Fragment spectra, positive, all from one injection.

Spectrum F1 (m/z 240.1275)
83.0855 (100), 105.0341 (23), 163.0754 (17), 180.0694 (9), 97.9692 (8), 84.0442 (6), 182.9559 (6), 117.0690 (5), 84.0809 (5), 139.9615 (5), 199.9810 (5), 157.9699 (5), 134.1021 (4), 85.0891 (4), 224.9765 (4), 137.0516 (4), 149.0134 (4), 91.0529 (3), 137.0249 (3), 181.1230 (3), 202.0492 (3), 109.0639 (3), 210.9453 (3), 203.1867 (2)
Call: Low-mass fragments fit 83.0855 C6H11+. Retention time: 144 s.

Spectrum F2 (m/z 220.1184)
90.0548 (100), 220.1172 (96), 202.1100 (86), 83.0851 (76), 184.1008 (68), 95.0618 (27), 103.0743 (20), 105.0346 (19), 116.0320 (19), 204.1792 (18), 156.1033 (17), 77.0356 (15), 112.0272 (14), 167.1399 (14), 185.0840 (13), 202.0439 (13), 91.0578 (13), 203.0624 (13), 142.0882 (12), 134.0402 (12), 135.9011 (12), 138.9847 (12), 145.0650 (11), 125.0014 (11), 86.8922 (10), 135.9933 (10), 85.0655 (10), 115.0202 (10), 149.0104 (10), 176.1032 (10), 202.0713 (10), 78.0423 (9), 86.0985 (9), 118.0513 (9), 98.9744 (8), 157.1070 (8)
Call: [M+H]+ of C9H17NO5; best candidate, uncertain: pantothenic acid, CC(C)(CO)C(O)C(=O)NCCC(=O)O. Retention time: 144 s.

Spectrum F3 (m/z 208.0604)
162.0554 (100, C9H8NO2+), 144.0448 (21, C9H6NO+), 163.0556 (12), 105.0354 (11), 208.0588 (10, C10H10NO4+ (precursor)), 149.0626 (9), 197.0119 (7), 166.0380 (6), 190.0545 (5), 194.1251 (5), 142.0383 (4), 149.0224 (4), 95.0554 (4), 148.0443 (4), 97.9949 (4), 128.0680 (4), 145.0522 (4), 119.0335 (4), 189.9899 (3), 97.9679 (3), 137.0533 (3), 133.0511 (3), 148.0665 (3), 178.0489 (3), 161.0456 (3), 84.9616 (3), 191.1658 (2), 181.1334 (2), 188.0626 (2), 164.2146 (2), 190.1265 (2), 134.0908 (1)
Call: Ion formula probably C10H10NO4+. Retention time: 147 s.
Ranked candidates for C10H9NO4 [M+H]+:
  JS-1, O=C(O)C1Cc2cc(O)c(O)cc2C=N1, p=10%
  2,3-dihydro-1H-indole-2,7-dicarboxylic acid, O=C(O)c1cccc2c1NC(C(=O)O)C2, p=4%
  O=C1NC(C(=O)O)Cc2ccc(O)cc21, p=3%
  something else, p=83%

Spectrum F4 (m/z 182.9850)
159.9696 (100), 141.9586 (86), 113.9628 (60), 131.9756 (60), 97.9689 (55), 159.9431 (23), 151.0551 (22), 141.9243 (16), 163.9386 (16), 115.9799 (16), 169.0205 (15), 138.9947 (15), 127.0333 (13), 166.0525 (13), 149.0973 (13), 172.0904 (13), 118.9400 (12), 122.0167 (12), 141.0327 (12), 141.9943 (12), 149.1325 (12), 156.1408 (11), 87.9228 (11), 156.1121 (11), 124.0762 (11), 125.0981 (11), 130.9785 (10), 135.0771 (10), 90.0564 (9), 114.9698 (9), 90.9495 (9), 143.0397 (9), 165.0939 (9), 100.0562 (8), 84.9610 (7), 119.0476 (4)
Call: Likely inorganic or metal-containing ion. A better scan would help confirm this. Retention time: 147 s.

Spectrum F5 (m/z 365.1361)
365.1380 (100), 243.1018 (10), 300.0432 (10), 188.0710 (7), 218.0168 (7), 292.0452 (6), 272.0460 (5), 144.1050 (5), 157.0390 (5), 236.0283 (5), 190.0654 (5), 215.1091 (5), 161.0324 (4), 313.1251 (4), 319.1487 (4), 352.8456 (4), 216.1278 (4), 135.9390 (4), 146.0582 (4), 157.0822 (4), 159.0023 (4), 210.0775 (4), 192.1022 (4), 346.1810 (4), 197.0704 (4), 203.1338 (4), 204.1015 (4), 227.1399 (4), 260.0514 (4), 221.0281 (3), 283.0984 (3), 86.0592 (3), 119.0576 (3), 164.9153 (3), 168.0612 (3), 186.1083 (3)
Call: Ion formula probably C20H22NaO5+. A better scan would help confirm this. Retention time: 148 s.

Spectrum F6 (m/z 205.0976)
188.0708 (100, C11H10NO2+), 146.0597 (33, C9H8NO+), 118.0661 (18, C8H8N+), 144.0822 (15), 189.0744 (15), 147.0614 (11), 205.0978 (10, C11H13N2O2+ (precursor)), 132.0794 (5), 160.0950 (4), 105.0339 (4), 117.0568 (4), 115.0540 (4), 144.0447 (4), 143.0717 (3), 84.9562 (3), 177.0085 (3), 159.0924 (3), 188.1194 (3), 116.0537 (3), 106.0679 (2), 122.0992 (2), 145.0780 (2), 137.0479 (2), 183.9846 (2), 146.0853 (2), 170.0586 (2), 196.1259 (2), 106.0262 (2), 172.0684 (2), 90.9637 (2), 84.0830 (2), 95.0842 (2), 147.0815 (2), 162.0562 (2), 91.0527 (2), 95.0547 (2)
Call: C11H13N2O2+; most likely C11H12N2O2 as [M+H]+. No structure assigned. A better scan would help confirm this. Retention time: 149 s.
Ranked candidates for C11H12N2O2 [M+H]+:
  Tryptophan, NC(Cc1c[nH]c2ccccc12)C(=O)O, p=23%
  2-(1H-indol-3-ylmethylamino)acetic acid, O=C(O)CNCc1c[nH]c2ccccc12, p=4%
  something else, p=73%

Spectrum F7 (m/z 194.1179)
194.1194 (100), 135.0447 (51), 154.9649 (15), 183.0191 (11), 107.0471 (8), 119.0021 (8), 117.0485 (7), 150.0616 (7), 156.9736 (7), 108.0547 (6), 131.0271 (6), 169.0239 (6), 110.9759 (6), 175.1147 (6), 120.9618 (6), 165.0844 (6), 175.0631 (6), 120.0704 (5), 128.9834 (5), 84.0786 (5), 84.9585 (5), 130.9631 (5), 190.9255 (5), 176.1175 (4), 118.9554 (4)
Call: Precursor loses C3H9N to 135.0447. Retention time: 149 s.

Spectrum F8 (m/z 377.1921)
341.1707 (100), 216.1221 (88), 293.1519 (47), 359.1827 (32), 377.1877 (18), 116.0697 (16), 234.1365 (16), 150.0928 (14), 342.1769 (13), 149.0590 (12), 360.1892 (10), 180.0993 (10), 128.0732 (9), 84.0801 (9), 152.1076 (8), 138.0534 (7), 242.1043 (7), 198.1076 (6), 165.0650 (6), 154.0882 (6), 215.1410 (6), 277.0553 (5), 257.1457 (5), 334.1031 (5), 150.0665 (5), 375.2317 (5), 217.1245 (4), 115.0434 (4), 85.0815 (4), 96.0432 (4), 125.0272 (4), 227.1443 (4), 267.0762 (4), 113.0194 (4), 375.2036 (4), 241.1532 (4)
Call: Ion formula probably C16H29N2O8+. A better scan would help confirm this. Retention time: 150 s.

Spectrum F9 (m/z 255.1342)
175.1239 (100, C11H15N2+), 148.1114 (67, C10H14N+), 176.1259 (15), 120.0804 (14, C8H10N+), 84.0805 (13, C5H10N+), 158.0951 (12), 176.1101 (11), 94.0654 (10, C6H8N+), 237.1239 (9, C12H17N2O3+), 148.0748 (9), 178.0963 (9), 136.0736 (8), 105.0342 (8, C7H5O+), 137.0627 (8), 133.0832 (7), 146.0954 (7), 82.0657 (7, C5H8N+), 134.0967 (7, C9H12N+), 107.0836 (7), 131.0842 (6), 163.1248 (6), 80.0508 (6), 118.0663 (6), 121.0637 (5), 191.1168 (5), 164.0957 (5), 238.1816 (5), 128.0661 (4), 163.0830 (4), 105.0699 (4, C8H9+), 168.9213 (4), 193.1108 (4), 160.1136 (4), 149.1099 (4), 96.0903 (4), 153.0163 (4)
Call: [M+H]+ of C12H18N2O4; best candidate, uncertain: pyrraline, NC(CCCCn1c(C=O)ccc1CO)C(=O)O. Retention time: 154 s.
Ranked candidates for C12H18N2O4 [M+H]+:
  pyrraline, NC(CCCCn1c(C=O)ccc1CO)C(=O)O, p=60%
  something else, p=40%

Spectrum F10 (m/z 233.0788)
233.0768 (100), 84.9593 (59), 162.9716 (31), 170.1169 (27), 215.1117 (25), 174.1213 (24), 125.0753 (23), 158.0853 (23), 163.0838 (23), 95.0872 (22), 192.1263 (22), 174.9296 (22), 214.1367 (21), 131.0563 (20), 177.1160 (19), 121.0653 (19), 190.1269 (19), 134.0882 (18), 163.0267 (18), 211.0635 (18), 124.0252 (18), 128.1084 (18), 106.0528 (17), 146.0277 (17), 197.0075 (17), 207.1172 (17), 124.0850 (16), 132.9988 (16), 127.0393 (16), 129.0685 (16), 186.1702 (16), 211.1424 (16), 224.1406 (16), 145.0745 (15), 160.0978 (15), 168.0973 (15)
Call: Low-mass fragments fit 127.0393 C6H7O3+, 121.0653 C8H9O+. Retention time: 155 s.

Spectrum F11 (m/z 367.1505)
349.1397 (100, C17H21N2O6+), 229.0982 (94, C13H13N2O2+), 188.0707 (66, C11H10NO2+), 332.1148 (52), 146.0606 (47, C9H8NO+), 156.0815 (34, C11H10N+), 365.1371 (34), 130.0656 (31, C9H8N+), 276.1254 (30), 331.1310 (30), 118.0648 (23, C8H8N+), 144.0808 (23, C10H10N+), 218.0657 (19, C8H12NO6+), 132.0807 (16, C9H10N+), 183.0902 (15), 367.1512 (12, C17H23N2O7+ (precursor)), 350.1443 (11), 115.0541 (11, C9H7+), 258.1144 (11), 180.0804 (10, C13H10N+), 303.1377 (10), 168.0811 (10, C12H10N+), 170.0615 (9), 202.0860 (9, C12H12NO2+), 131.0686 (9), 230.1011 (9), 143.0709 (9, C7H11O3+), 283.1100 (8), 333.1170 (8), 296.0916 (7, C17H14NO4+), 313.1186 (7, C17H17N2O4+), 172.0600 (6, C7H10NO4+), 169.0796 (6), 205.1027 (6), 142.0647 (6, C10H8N+), 189.0732 (6)
Call: Likely 1-beta-D-Glucopyranosyl-L-tryptophan, NC(Cc1cn(C2OC(CO)C(O)C(O)C2O)c2ccccc12)C(=O)O or a close isomer (C17H22N2O7, [M+H]+). Retention time: 156 s.
Ranked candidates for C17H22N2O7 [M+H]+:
  Tryptophan 2-C-mannoside, NC(Cc1c(C2OC(CO)C(O)C(O)C2O)[nH]c2ccccc12)C(=O)O, p=30%
  1-beta-D-Glucopyranosyl-L-tryptophan, NC(Cc1cn(C2OC(CO)C(O)C(O)C2O)c2ccccc12)C(=O)O, p=22%
  O=C(O)C1Cc2c([nH]c3ccccc23)C(C(O)C(O)C(O)C(O)CO)N1, p=3%
  something else, p=45%

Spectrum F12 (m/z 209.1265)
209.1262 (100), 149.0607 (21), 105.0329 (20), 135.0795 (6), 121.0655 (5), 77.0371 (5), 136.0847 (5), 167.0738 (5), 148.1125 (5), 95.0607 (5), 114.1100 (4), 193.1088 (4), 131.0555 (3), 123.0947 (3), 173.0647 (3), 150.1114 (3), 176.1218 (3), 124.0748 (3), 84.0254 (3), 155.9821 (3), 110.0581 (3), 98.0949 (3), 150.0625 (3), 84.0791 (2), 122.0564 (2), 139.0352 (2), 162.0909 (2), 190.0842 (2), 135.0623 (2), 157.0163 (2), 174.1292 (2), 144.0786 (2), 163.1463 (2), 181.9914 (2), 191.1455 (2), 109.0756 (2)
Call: The ion is C9H18N2NaO2+. This ion alone may not settle the call. Retention time: 156 s.

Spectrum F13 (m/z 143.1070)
143.1068 (100, C8H15O2+ (precursor)), 125.0961 (89, C8H13O+), 107.0859 (42, C8H11+), 85.0645 (32, C5H9O+), 97.1019 (25, C7H13+), 83.0860 (12, C6H11+), 83.0478 (6), 84.9589 (5), 126.1012 (4), 108.0894 (4), 81.0706 (3), 105.0713 (3), 111.0415 (2), 98.1031 (2), 107.0628 (2), 86.0674 (2), 119.0539 (2), 100.1088 (2), 128.0421 (2), 127.0342 (1), 117.0682 (1), 97.0616 (1), 115.9422 (1), 87.1006 (1), 106.0409 (1), 116.0095 (1), 118.9448 (1)
Call: C8H15O2+; most likely C8H14O2 as [M+H]+. No structure assigned. Retention time: 158 s.

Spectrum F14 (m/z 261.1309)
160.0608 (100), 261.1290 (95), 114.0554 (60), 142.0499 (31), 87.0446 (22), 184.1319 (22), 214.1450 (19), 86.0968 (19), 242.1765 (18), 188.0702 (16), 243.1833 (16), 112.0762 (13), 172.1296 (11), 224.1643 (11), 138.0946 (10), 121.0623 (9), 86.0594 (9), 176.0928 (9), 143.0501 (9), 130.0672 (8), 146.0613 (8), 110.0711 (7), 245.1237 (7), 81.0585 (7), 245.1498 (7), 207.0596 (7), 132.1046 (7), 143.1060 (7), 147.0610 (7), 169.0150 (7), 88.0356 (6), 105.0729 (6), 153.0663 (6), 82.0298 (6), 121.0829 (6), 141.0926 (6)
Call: Low-mass fragments fit 153.0663 C7H9N2O2+, 114.0554 C5H8NO2+, 112.0762 C6H10NO+, 110.0711 C5H8N3+, 86.0968 C5H12N+. Often a marker: 86.0968 (leucine or isoleucine immonium); isomers are possible. Retention time: 160 s.

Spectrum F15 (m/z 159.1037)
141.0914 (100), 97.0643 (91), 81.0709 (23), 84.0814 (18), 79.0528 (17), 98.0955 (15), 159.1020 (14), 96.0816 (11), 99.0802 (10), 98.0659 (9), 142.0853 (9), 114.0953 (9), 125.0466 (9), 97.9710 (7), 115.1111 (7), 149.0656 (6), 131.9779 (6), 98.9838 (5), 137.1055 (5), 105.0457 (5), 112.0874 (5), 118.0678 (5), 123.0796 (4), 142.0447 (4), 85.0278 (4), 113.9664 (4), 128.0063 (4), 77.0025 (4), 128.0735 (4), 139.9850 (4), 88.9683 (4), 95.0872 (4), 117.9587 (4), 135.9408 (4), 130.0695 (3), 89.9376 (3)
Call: Low-mass fragments fit 141.0914 C8H13O2+, 84.0814 C5H10N+. Often a marker: 84.0814 (lysine or pipecolate immonium); isomers are possible. Retention time: 160 s.

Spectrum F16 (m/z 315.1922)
315.1924 (100, C15H27N2O5+ (precursor)), 149.0602 (36, C9H9O2+), 297.1828 (12), 216.1228 (10, C10H18NO4+), 279.1719 (8), 105.0329 (8, C7H5O+), 219.1513 (8), 177.1398 (7), 313.1762 (7), 261.1610 (6, C15H21N2O2+), 233.1671 (5), 150.0627 (4), 237.1611 (4), 249.1586 (3), 116.0719 (3), 173.1274 (3), 84.0811 (2, C5H10N+), 159.0664 (2), 203.1045 (2), 220.1539 (2), 176.0913 (2, C7H14NO4+), 122.0846 (2), 298.1844 (2), 280.1746 (2), 134.0983 (2), 235.1451 (2, C13H19N2O2+), 99.0439 (2, C5H7O2+), 205.1685 (1), 267.1707 (1), 178.1423 (1), 253.1553 (1), 121.0782 (1), 86.0970 (1), 217.1297 (1), 251.1776 (1), 295.1665 (1)
Call: C15H27N2O5+; most likely C15H26N2O5 as [M+H]+. No structure assigned. A better scan would help confirm this. Retention time: 160 s.

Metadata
Organism or sample type: Homo sapiens
Mass spectrometer: maXis
Material: stool
Clinical group: vaginal birth
Extract: 90% EtOH
Treatment: antibiotic use within <6 months
Title: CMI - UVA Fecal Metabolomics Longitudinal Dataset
Keywords: CMI, GNPS, Fecal, Metabolomics
Accession: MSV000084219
